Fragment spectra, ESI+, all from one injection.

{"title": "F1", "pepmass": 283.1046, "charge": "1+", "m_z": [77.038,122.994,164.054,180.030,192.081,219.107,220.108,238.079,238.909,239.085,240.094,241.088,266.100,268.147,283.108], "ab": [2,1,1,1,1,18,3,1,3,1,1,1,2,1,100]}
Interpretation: Tentative formulas, best first: C11H15N4O5+ 0.09. It comes off at 0.8 min.

{"title": "F2", "pepmass": 109.0267, "charge": "1+", "m_z": [51.023,53.038,54.040,55.018,55.042,55.051,55.932,67.053,68.964,69.032,77.035,80.048,81.033,81.055,81.936,82.037,82.053,92.048], "ab": [9,100,3,9,7,6,3,4,3,7,3,7,15,11,6,2,12,4], "ann": ["C4H3+ (loss of C2H2O2)","C4H5+ (loss of C2O2)","","C3H3O+ (loss of C3H2O)","","","","","","","","","C5H5O+ (loss of CO)","","","","",""]}
Interpretation: Ion C6H5O2+, likely [M+H]+ of C6H4O2; structure open. Confidence 0.75. It comes off at 0.8 min.

{"title": "F3", "pepmass": 267.0739, "charge": "1+", "m_z": [53.035,58.066,69.030,70.065,79.978,81.033,81.047,81.886,82.944,83.010,85.946,92.053,96.995,98.090,108.007,121.035,126.091,127.033,132.052,134.055,138.053,139.977,140.948,143.023,148.069,156.075,169.975,206.081], "ab": [47,80,81,78,69,100,94,41,34,31,35,34,70,98,43,42,56,64,84,37,35,41,34,90,63,32,53,31], "ann": ["","C3H8N+","C2H6NaO+","C4H8N+","","C5H5O+","","","","C2H4NaO2+","","C3H10NS+","CH5O3S+","","","","C7H12NO+","C5H7N2S+","","","","C3H3NNaO2S+","","","","","",""]}
Interpretation: Tentative composition C10H16N2NaO3S+. A better scan would help confirm this. Confidence 0.58. It comes off at 0.7 min.
Possible structures for C10H16N2O3S [M+Na]+ (probability): Cyclo(L-Pro-OMet), C[S+]([O-])CCC1NC(=O)C2CCCN2C1=O 22%; something else 78%

{"title": "F4", "pepmass": 109.0267, "charge": "1+", "m_z": [50.016,51.023,53.038,54.042,55.054,55.935,58.063,65.046,81.033,81.055,81.939,82.042,85.037,91.054,94.039,109.023], "ab": [4,11,100,6,4,3,4,5,23,3,5,5,3,3,5,3], "ann": ["","C4H3+ (loss of C2H2O2)","C4H5+ (loss of C2O2)","","","","","","C5H5O+ (loss of CO)","","","","","","",""]}
Interpretation: Ion C6H5O2+, likely [M+H]+ of C6H4O2; structure open. Confidence 0.76. It comes off at 0.7 min.

{"title": "F5", "pepmass": 197.1257, "charge": "1+", "m_z": [54.032,56.049,57.070,65.036,65.963,67.052,68.048,69.049,69.068,70.026,70.065,83.010,84.044,84.078,85.039,86.059,86.098,87.060,91.050,98.046,98.066,99.016,115.053,116.054,117.054,141.097,142.064,143.054], "ab": [22,73,20,30,28,42,34,18,72,16,25,20,100,25,57,38,53,30,21,39,15,21,18,22,20,34,16,15], "ann": ["C3H4N+","C3H6N+","C4H9+","","","","C4H6N+","","","","C4H8N+","","C4H6NO+","","C3H5N2O+","C4H8NO+","C5H12N+","","C2H7N2O2+","","","","C9H7+ (loss of CH10N2O2)","","","","",""]}
Interpretation: Tentative composition C10H17N2O2+. A better scan would help confirm this. Confidence 0.71. It comes off at 0.8 min.

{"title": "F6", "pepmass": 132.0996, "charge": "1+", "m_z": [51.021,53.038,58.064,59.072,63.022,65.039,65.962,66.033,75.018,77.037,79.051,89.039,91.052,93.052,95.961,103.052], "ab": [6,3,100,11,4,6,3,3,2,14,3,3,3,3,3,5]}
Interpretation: By mass alone: 58.064 C3H8N+. It comes off at 0.7 min.

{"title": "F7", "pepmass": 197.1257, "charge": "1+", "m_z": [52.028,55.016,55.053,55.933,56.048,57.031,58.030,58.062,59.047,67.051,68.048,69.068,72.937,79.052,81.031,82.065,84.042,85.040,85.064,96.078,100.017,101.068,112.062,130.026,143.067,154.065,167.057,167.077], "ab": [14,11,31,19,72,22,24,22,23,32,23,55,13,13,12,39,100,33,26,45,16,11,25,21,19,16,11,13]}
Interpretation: Tentative composition C10H17N2O2+. A better scan would help confirm this. Much of the strong signal is not assigned to this ion. It comes off at 0.8 min.

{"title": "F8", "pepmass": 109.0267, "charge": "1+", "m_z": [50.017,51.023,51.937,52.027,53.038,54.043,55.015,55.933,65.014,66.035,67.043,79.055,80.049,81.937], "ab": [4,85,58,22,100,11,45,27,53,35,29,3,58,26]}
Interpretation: Tentative composition C6H5O2+. A better scan would help confirm this. Much of the strong signal is not assigned to this ion. It comes off at 0.7 min.

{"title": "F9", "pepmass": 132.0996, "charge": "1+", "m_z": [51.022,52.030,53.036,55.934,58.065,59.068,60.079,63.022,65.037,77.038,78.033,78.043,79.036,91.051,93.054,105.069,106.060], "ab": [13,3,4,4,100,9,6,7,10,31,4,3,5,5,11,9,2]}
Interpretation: By mass alone: 60.079 C3H10N+, 58.065 C3H8N+. It comes off at 0.7 min.

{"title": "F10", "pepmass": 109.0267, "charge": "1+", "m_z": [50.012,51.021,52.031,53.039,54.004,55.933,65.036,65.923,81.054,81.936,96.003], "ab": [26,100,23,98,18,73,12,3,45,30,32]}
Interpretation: Ion formula C6H5O2+; adduct and structure open. A better scan would help confirm this. It comes off at 0.7 min.

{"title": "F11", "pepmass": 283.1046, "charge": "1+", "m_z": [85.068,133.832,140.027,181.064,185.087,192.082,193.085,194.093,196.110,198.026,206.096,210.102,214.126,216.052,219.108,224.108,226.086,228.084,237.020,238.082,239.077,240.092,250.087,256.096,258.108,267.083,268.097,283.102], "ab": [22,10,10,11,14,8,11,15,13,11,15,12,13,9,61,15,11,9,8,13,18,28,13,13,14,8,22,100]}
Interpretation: Precursor loses HCN to 256.096, CH3NO to 238.082. It comes off at 0.8 min.

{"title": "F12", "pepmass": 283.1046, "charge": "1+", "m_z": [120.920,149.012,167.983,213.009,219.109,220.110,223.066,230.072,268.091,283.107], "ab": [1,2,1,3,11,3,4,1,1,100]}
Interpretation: Ion formula C14H16N2NaO3+; adduct and structure open. Another ion of the same compound would help confirm this. It comes off at 0.8 min.

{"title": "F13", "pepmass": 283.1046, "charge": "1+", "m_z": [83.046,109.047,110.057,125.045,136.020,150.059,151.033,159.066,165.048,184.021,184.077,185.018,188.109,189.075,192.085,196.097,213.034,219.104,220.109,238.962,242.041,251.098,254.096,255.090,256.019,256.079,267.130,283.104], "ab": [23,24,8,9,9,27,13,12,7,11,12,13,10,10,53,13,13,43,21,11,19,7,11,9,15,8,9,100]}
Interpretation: Tentative composition C16H15N2O3+. A better scan would help confirm this. Much of the strong signal is not assigned to this ion. It comes off at 0.8 min.

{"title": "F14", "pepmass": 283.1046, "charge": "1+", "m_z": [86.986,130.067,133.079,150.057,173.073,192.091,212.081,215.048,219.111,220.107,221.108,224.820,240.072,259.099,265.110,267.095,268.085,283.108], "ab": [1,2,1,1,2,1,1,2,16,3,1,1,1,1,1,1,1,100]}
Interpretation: Tentative composition C16H15N2O3+. A better scan would help confirm this. It comes off at 0.8 min.

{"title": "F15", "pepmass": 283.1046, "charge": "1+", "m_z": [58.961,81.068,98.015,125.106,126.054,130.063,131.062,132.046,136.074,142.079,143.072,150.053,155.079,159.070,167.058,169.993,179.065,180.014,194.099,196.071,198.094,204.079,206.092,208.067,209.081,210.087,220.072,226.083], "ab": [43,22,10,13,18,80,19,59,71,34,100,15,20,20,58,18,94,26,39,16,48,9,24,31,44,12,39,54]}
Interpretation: Tentative composition C16H15N2O3+. A better scan would help confirm this. Much of the strong signal is not assigned to this ion. It comes off at 0.8 min.

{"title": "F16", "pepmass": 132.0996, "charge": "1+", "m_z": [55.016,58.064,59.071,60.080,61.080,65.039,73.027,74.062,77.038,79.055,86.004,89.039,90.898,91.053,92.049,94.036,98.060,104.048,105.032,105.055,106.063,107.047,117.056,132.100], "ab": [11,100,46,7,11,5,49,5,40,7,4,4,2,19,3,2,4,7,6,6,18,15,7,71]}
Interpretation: Precursor loses C3H9N to 73.027. By mass alone: 73.027 C3H5O2+, 60.080 C3H10N+, 58.064 C3H8N+. It comes off at 0.7 min.

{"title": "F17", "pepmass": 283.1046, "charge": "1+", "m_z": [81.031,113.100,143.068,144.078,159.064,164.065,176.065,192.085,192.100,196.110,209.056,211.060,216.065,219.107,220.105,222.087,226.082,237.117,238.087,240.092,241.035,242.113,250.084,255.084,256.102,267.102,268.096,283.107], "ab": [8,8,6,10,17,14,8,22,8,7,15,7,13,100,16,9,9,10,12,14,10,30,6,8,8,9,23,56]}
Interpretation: Tentative composition C16H15N2O3+. A better scan would help confirm this. Much of the strong signal is not assigned to this ion. It comes off at 0.8 min.

{"title": "F18", "pepmass": 267.0739, "charge": "1+", "m_z": [79.011,98.975,113.015,128.044,128.102,148.043,157.062,167.021,167.979,170.047,203.075,204.091,207.126,213.059,213.963,214.961,223.076,224.039,224.090,228.073,232.087,234.087,236.086,238.949,239.084,249.057,252.052,267.074], "ab": [3,2,4,4,3,2,2,2,2,3,21,3,5,3,2,4,4,3,2,4,5,2,2,5,3,3,4,100], "ann": ["","","","","","C5H10NO2S+","","","","","C9H15O3S+ (loss of CHN2Na)","","","C10H13O3S+ (loss of H3N2Na)","","","","","","","","","","","C9H16N2NaO2S+ (loss of CO)","","","precursor"]}
Interpretation: Tentative composition C10H16N2NaO3S+. A better scan would help confirm this. Confidence 0.58. It comes off at 0.7 min.
Possible structures for C10H16N2O3S [M+Na]+ (probability): Cyclo(L-Pro-OMet), C[S+]([O-])CCC1NC(=O)C2CCCN2C1=O 22%; something else 78%

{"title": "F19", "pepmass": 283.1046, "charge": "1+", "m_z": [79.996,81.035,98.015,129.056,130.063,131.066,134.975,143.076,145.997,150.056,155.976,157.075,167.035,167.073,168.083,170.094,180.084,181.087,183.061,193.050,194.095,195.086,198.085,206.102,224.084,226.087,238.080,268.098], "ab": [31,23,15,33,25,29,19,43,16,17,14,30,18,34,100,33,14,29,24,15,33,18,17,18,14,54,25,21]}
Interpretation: Tentative composition C16H15N2O3+. A better scan would help confirm this. Much of the strong signal is not assigned to this ion. It comes off at 0.8 min.

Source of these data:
Source: Antarctic bacteria
MS platform: Agilent QTOF
Preparation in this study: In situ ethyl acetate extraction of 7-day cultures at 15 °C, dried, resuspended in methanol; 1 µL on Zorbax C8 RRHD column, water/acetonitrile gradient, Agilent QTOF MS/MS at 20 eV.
Medium: SBD
Treatment: sodium nitroprusside (SNP)
Study: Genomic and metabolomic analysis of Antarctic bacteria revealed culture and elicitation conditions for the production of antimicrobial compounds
Tags: Metabolome, Antarctic, Bacteria
Repository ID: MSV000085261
